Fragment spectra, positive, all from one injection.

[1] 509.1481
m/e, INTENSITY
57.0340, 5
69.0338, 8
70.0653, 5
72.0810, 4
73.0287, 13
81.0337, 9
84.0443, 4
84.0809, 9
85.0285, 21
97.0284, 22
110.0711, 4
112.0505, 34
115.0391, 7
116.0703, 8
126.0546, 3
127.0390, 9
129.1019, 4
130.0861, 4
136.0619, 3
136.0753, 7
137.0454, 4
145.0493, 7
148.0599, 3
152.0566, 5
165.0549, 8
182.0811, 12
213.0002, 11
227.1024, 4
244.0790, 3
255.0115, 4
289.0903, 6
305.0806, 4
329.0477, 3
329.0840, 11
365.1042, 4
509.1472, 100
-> Losses from the precursor: C6H12O6 to 329.0840. Low-mass fragments fit 116.0703 C5H10NO2+, 115.0391 C5H7O3+, 85.0285 C4H5O2+, 84.0809 C5H10N+, 84.0443 C4H6NO+, 73.0287 C3H5O2+, 72.0810 C4H10N+, 70.0653 C4H8N+, 57.0340 C3H5O+. No confident formula. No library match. Eluted at 0.3 min.

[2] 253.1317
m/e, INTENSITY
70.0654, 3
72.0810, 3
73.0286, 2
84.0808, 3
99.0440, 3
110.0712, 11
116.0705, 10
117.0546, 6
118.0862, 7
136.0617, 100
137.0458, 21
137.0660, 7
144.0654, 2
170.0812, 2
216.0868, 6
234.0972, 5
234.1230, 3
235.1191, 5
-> Low-mass fragments fit 118.0862 C5H12NO2+, 117.0546 C5H9O3+, 116.0705 C5H10NO2+. No confident formula. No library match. Eluted at 0.3 min.

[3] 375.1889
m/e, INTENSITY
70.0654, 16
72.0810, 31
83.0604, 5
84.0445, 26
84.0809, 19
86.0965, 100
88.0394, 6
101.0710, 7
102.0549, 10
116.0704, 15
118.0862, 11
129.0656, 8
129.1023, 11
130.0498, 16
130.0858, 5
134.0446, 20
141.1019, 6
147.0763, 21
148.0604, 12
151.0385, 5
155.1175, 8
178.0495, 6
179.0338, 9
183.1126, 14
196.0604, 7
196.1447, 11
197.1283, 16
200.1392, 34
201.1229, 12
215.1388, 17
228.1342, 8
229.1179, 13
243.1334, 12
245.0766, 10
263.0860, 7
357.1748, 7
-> Tentatively Leu-Asp-Gln, CC(C)CC(N)C(=O)NC(CC(=O)O)C(=O)NC(CCC(N)=O)C(=O)O or a related isomer (C15H26N4O7, [M+H]+). Confidence 0.52. Eluted at 0.5 min.
Fragment ions: 70.0654: C4H8N+; 72.0810: C4H10N+; 83.0604: C4H7N2+; 84.0445: C4H6NO+; 84.0809: C5H10N+; 86.0965: C5H12N+; 88.0394: C3H6NO2+; 101.0710: C4H9N2O+; 102.0549: C4H8NO2+; 116.0704: C5H10NO2+; 118.0862: C5H12NO2+; 129.0656: C5H9N2O2+; 129.1023: C6H13N2O+; 130.0498: C5H8NO3+; 130.0858: C6H12NO2+; 134.0446: C4H8NO4+; 141.1019: C7H13N2O+; 147.0763: C5H11N2O3+; 148.0604: C5H10NO4+; 151.0385: C8H7O3+; 155.1175: C8H15N2O+; 178.0495: C9H8NO3+; 179.0338: C9H7O4+; 183.1126: C9H15N2O2+; 196.0604: C9H10NO4+; 196.1447: C10H18N3O+; 197.1283: C10H17N2O2+; 200.1392: C9H18N3O2+; 201.1229: C9H17N2O3+; 215.1388: C10H19N2O3+; 228.1342: C10H18N3O3+; 229.1179: C10H17N2O4+; 243.1334: C11H19N2O4+; 245.0766: C9H13N2O6+; 263.0860: C9H15N2O7+; 357.1748: C15H25N4O6+

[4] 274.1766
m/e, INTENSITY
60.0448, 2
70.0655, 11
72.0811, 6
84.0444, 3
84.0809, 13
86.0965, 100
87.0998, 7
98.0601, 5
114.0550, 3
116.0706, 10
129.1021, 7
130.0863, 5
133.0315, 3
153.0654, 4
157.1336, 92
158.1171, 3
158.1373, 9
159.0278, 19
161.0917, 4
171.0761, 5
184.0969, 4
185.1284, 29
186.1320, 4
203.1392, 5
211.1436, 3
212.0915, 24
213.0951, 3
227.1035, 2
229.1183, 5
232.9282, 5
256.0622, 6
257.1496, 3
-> C12H24N3O4+; most likely C12H23N3O4 as [M+H]+. No structure assigned. Likely class: Polypeptides. Confidence 0.93. Eluted at 0.6 min.
Candidates for C12H23N3O4 [M+H]+, with the chance of each: Ile-Ala-Ala, CCC(C)C(N)C(=O)NC(C)C(=O)NC(C)C(=O)O 0.13; Leu-Ala-Ala, CC(C)CC(N)C(=O)NC(C)C(=O)NC(C)C(=O)O 0.07; Ala-Ile-Ala, CCC(C)C(NC(=O)C(C)N)C(=O)NC(C)C(=O)O 0.05; Ala-Leu-Ala, CC(C)CC(NC(=O)C(C)N)C(=O)NC(C)C(=O)O 0.03; not listed 0.72
Fragment ions: 70.0655: C4H8N+; 72.0811: C4H10N+; 84.0809: C5H10N+; 86.0965: C5H12N+; 98.0601: C5H8NO+; 116.0706: C5H10NO2+; 129.1021: C6H13N2O+; 130.0863: C6H12NO2+; 157.1336: C8H17N2O+; 161.0917: C6H13N2O3+; 171.0761: C7H11N2O3+; 185.1284: C9H17N2O2+; 203.1392: C9H19N2O3+; 229.1183: C10H17N2O4+

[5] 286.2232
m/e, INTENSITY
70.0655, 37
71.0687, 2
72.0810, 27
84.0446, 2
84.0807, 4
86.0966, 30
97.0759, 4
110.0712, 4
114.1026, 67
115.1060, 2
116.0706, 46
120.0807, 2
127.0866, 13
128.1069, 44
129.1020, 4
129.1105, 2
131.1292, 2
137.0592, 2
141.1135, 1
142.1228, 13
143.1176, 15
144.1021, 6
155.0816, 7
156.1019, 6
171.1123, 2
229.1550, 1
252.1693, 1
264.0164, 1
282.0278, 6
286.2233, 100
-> C13H28N5O2+; most likely C13H27N5O2 as [M+H]+. No structure assigned. Likely class: Carboxylic acids and derivatives. Confidence 0.71. Eluted at 1.5 min.
Fragment ions: 70.0655: C4H8N+; 72.0810: C4H10N+; 84.0807: C5H10N+; 86.0966: C5H12N+; 97.0759: C5H9N2+; 110.0712: C5H8N3+; 114.1026: C5H12N3+; 116.0706: C5H10NO2+; 127.0866: C6H11N2O+; 128.1069: C7H14NO+; 129.1020: C6H13N2O+; 142.1228: C8H16NO+; 143.1176: C7H15N2O+; 144.1021: C7H14NO2+; 155.0816: C7H11N2O2+; 156.1019: C8H14NO2+; 286.2233: precursor

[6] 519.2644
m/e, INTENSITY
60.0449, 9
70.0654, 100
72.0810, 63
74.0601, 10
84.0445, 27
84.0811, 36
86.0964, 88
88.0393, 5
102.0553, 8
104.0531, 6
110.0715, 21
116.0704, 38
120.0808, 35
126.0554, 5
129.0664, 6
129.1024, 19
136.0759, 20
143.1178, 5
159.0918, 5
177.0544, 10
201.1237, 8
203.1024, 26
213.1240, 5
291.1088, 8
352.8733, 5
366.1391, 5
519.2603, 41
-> Low-mass fragments fit 126.0554 C6H8NO2+, 120.0808 C8H10N+, 116.0704 C5H10NO2+, 102.0553 C4H8NO2+, 88.0393 C3H6NO2+, 86.0964 C5H12N+, 84.0811 C5H10N+, 84.0445 C4H6NO+, 74.0601 C3H8NO+, 72.0810 C4H10N+, 70.0654 C4H8N+, 60.0449 C2H6NO+. No confident formula. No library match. Eluted at 2.2 min.

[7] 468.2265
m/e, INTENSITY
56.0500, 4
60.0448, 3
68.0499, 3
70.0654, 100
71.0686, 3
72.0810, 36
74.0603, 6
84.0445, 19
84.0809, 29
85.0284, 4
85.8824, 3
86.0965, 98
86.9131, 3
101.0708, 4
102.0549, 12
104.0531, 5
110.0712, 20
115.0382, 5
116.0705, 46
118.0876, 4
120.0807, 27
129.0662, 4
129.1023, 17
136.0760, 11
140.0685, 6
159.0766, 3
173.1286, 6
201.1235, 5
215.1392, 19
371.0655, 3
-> Low-mass fragments fit 120.0807 C8H10N+, 116.0705 C5H10NO2+, 102.0549 C4H8NO2+, 86.0965 C5H12N+, 84.0809 C5H10N+, 84.0445 C4H6NO+, 74.0603 C3H8NO+, 72.0810 C4H10N+, 70.0654 C4H8N+. No confident formula. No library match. Eluted at 2.2 min.

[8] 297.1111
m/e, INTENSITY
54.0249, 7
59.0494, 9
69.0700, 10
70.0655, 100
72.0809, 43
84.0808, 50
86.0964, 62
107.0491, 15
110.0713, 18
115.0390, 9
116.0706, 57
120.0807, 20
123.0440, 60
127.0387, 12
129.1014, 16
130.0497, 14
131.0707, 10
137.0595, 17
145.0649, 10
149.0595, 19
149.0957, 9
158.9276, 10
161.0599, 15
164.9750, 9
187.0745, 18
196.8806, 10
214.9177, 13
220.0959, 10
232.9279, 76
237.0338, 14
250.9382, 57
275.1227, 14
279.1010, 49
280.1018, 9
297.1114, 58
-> Ion formula probably C13H18ClN4O2+. Confidence 0.55. Eluted at 2.2 min.
Fragment ions: 59.0494: C3H7O+; 69.0700: C5H9+; 70.0655: C4H8N+; 72.0809: C4H10N+; 84.0808: C5H10N+; 86.0964: C5H12N+; 107.0491: C7H7O+; 110.0713: C5H8N3+; 116.0706: C5H10NO2+; 120.0807: C8H10N+; 129.1014: C6H13N2O+; 145.0649: C10H9O+; 149.0957: C10H13O+; 279.1010: C13H16ClN4O+; 297.1114: precursor

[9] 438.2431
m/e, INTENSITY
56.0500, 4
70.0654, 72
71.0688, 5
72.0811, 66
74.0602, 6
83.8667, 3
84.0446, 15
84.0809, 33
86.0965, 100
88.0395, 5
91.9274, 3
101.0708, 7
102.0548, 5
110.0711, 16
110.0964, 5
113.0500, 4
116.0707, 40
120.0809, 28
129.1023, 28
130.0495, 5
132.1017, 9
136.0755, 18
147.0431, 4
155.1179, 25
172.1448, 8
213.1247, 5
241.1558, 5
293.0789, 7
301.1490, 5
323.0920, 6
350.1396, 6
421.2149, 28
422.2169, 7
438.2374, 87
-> Losses from the precursor: NH3 to 421.2149. Formula candidates: C18H36N3O9+, score 0.78; C22H36N3O4S+, score 0.19. Assuming C18H36N3O9+: peaks explained: 421.2149 C18H33N2O9+, 301.1490 C11H25O9+, 241.1558 C12H21N2O3+, 213.1247 C10H17N2O3+, 172.1448 C8H18N3O+, 155.1179 C8H15N2O+, 147.0431 C9H7O2+, 136.0755 C8H10NO+, 132.1017 C6H14NO2+, 130.0495 C5H8NO3+, 129.1023 C6H13N2O+, 120.0809 C8H10N+, 116.0707 C5H10NO2+, 110.0964 C7H12N+, 110.0711 C5H8N3+, 102.0548 C4H8NO2+, 101.0708 C4H9N2O+, 88.0395 C3H6NO2+, 86.0965 C5H12N+, 84.0809 C5H10N+, 84.0446 C4H6NO+, 74.0602 C3H8NO+, 72.0811 C4H10N+, 70.0654 C4H8N+. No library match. Eluted at 2.3 min.

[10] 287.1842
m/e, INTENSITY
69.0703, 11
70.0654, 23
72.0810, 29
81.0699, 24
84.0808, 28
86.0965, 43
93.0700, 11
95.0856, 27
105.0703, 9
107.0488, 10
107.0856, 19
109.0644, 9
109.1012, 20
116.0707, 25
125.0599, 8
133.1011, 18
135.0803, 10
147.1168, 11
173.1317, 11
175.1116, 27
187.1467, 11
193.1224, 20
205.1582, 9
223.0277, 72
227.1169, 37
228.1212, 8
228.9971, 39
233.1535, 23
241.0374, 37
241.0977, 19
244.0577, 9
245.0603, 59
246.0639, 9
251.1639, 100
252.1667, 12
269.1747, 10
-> Losses from the precursor: H2O to 269.1747, 2 H2O to 251.1639, 3 H2O to 233.1535. Low-mass fragments fit 147.1168 C11H15+, 133.1011 C10H13+, 109.1012 C8H13+, 107.0856 C8H11+, 105.0703 C8H9+, 95.0856 C7H11+, 93.0700 C7H9+, 86.0965 C5H12N+, 84.0808 C5H10N+, 81.0699 C6H9+, 72.0810 C4H10N+, 70.0654 C4H8N+, 69.0703 C5H9+. No confident formula. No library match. Eluted at 2.3 min.

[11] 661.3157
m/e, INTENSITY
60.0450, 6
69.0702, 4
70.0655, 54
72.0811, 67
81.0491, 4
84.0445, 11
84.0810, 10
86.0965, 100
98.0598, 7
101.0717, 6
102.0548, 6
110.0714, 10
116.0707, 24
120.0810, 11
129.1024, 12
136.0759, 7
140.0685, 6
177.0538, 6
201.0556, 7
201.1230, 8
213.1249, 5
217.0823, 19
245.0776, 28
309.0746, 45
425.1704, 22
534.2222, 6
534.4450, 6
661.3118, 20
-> Ion formula probably C30H42N10NaO6+. This ion alone may not settle the call. Confidence 0.63. Eluted at 2.5 min.
Fragment ions: 60.0450: C2H6NO+; 69.0702: C5H9+; 70.0655: C4H8N+; 72.0811: C4H10N+; 84.0445: C4H6NO+; 84.0810: C5H10N+; 86.0965: C5H12N+; 98.0598: C5H8NO+; 101.0717: C4H9N2O+; 102.0548: C4H8NO2+; 110.0714: C5H8N3+; 116.0707: C5H10NO2+; 120.0810: C8H10N+; 129.1024: C6H13N2O+; 136.0759: C8H10NO+; 177.0538: C10H9O3+; 201.0556: C12H9O3+; 201.1230: C9H17N2O3+; 213.1249: C13H18NaO+; 661.3118: precursor

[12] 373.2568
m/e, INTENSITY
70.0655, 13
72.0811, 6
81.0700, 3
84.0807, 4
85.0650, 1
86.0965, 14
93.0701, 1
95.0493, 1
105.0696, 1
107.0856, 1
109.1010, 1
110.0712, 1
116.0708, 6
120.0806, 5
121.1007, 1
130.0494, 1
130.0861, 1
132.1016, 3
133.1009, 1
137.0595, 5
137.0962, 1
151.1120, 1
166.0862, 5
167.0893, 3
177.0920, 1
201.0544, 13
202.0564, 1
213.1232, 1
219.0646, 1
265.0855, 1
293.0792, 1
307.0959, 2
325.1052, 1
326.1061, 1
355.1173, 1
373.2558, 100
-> Low-mass fragments fit 133.1009 C10H13+, 130.0494 C5H8NO3+, 121.1007 C9H13+, 120.0806 C8H10N+, 116.0708 C5H10NO2+, 109.1010 C8H13+, 107.0856 C8H11+, 105.0696 C8H9+, 93.0701 C7H9+, 86.0965 C5H12N+, 84.0807 C5H10N+, 81.0700 C6H9+, 72.0811 C4H10N+, 70.0655 C4H8N+. No confident formula. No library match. Eluted at 2.5 min.

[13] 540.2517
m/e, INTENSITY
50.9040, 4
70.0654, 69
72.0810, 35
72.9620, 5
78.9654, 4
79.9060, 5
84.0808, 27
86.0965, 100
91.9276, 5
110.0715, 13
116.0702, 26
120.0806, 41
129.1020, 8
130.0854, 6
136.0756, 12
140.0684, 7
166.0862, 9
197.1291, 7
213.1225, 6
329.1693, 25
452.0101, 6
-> Low-mass fragments fit 120.0806 C8H10N+, 116.0702 C5H10NO2+, 86.0965 C5H12N+, 84.0808 C5H10N+, 72.0810 C4H10N+, 70.0654 C4H8N+. No confident formula. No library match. Eluted at 2.6 min.

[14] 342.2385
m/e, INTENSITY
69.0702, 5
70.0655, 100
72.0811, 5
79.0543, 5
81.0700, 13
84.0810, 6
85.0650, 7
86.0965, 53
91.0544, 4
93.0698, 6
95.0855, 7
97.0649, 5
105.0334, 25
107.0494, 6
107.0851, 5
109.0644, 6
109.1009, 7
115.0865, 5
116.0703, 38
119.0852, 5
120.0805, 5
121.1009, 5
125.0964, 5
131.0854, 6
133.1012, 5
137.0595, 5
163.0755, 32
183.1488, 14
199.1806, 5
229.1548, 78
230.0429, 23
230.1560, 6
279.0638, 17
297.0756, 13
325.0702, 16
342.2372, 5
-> C17H32N3O4+; most likely C17H31N3O4 as [M+H]+. No structure assigned. Confidence 0.99. Eluted at 2.7 min.
Candidates for C17H31N3O4 [M+H]+, with the chance of each: diprotin A, CCC(C)C(N)C(=O)N1CCCC1C(=O)NC(C(=O)O)C(C)CC 0.18; Ile-Ile-Pro, CCC(C)C(N)C(=O)NC(C(=O)N1CCCC1C(=O)O)C(C)CC 0.06; not listed 0.76
Fragment ions: 69.0702: C5H9+; 70.0655: C4H8N+; 72.0811: C4H10N+; 79.0543: C6H7+; 81.0700: C6H9+; 84.0810: C5H10N+; 85.0650: C5H9O+; 86.0965: C5H12N+; 91.0544: C7H7+; 93.0698: C7H9+; 95.0855: C7H11+; 97.0649: C6H9O+; 105.0334: C7H5O+; 107.0494: C7H7O+; 107.0851: C8H11+; 109.0644: C7H9O+; 109.1009: C8H13+; 115.0865: C5H11N2O+; 116.0703: C5H10NO2+; 119.0852: C9H11+; 120.0805: C8H10N+; 121.1009: C9H13+; 125.0964: C8H13O+; 131.0854: C10H11+; 133.1012: C10H13+; 137.0595: C8H9O2+; 163.0755: C10H11O2+; 183.1488: C10H19N2O+; 199.1806: C11H23N2O+; 229.1548: C11H21N2O3+; 342.2372: precursor

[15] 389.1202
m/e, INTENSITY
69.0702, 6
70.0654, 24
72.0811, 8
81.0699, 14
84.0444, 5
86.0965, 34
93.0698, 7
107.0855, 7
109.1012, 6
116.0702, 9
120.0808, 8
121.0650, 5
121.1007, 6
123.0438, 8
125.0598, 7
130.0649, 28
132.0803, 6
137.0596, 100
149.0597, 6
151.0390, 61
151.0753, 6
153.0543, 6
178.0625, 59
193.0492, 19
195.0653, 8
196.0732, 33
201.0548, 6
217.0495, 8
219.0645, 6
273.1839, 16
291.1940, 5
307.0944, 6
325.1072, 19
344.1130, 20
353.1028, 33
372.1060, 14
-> Low-mass fragments fit 132.0803 C9H10N+, 130.0649 C9H8N+, 121.1007 C9H13+, 120.0808 C8H10N+, 116.0702 C5H10NO2+, 109.1012 C8H13+, 107.0855 C8H11+, 93.0698 C7H9+, 86.0965 C5H12N+, 84.0444 C4H6NO+, 81.0699 C6H9+, 72.0811 C4H10N+, 70.0654 C4H8N+, 69.0702 C5H9+. No confident formula. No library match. Eluted at 3.0 min.

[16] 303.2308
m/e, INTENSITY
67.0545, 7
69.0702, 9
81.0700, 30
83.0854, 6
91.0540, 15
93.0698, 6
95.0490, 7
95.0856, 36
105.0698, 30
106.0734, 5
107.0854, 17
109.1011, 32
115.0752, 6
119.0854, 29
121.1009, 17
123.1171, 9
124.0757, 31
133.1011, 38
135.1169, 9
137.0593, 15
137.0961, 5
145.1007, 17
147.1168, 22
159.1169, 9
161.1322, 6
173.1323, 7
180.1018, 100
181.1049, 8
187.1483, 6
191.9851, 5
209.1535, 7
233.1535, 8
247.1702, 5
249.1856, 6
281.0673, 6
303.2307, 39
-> Ion formula probably C20H31O2+. This ion alone may not settle the call. Confidence 0.85. Eluted at 3.1 min.
Fragment ions: 67.0545: C5H7+; 69.0702: C5H9+; 81.0700: C6H9+; 83.0854: C6H11+; 91.0540: C7H7+; 93.0698: C7H9+; 95.0490: C6H7O+; 95.0856: C7H11+; 105.0698: C8H9+; 107.0854: C8H11+; 109.1011: C8H13+; 115.0752: C6H11O2+; 119.0854: C9H11+; 121.1009: C9H13+; 123.1171: C9H15+; 133.1011: C10H13+; 135.1169: C10H15+; 137.0593: C8H9O2+; 137.0961: C9H13O+; 145.1007: C11H13+; 147.1168: C11H15+; 159.1169: C12H15+; 161.1322: C12H17+; 173.1323: C13H17+; 187.1483: C14H19+; 209.1535: C13H21O2+; 233.1535: C15H21O2+; 247.1702: C16H23O2+; 249.1856: C16H25O2+; 303.2307: precursor

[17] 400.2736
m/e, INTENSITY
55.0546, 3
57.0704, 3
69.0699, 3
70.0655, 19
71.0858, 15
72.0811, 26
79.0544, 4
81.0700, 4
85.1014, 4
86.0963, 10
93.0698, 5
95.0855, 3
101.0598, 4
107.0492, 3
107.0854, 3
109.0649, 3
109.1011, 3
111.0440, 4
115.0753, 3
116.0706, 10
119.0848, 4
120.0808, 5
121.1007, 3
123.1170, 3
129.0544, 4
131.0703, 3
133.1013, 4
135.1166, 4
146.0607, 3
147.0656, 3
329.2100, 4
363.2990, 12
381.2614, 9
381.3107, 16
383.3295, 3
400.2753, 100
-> Low-mass fragments fit 135.1166 C10H15+, 133.1013 C10H13+, 123.1170 C9H15+, 121.1007 C9H13+, 120.0808 C8H10N+, 116.0706 C5H10NO2+, 109.1011 C8H13+, 107.0854 C8H11+, 95.0855 C7H11+, 93.0698 C7H9+, 86.0963 C5H12N+, 85.1014 C6H13+, 81.0700 C6H9+, 79.0544 C6H7+, 72.0811 C4H10N+, 71.0858 C5H11+, 70.0655 C4H8N+, 69.0699 C5H9+, 57.0704 C4H9+, 55.0546 C4H7+. No confident formula. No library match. Eluted at 3.2 min.

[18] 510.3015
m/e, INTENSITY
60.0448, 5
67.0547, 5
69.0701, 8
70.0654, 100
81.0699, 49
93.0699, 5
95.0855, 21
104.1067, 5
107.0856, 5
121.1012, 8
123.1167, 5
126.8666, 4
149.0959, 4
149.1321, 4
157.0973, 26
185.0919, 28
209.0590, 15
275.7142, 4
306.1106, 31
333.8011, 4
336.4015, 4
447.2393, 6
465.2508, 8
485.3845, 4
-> Low-mass fragments fit 121.1012 C9H13+, 107.0856 C8H11+, 104.1067 C5H14NO+, 95.0855 C7H11+, 93.0699 C7H9+, 81.0699 C6H9+, 70.0654 C4H8N+, 69.0701 C5H9+, 67.0547 C5H7+. No confident formula. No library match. Eluted at 4.5 min.

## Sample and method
Source: Mus musculus
MS platform: Q Exactive
Material: feces
Strain: C57BL/6N
Method: C18 UHPLC, Q Exactive, positive mode
Study: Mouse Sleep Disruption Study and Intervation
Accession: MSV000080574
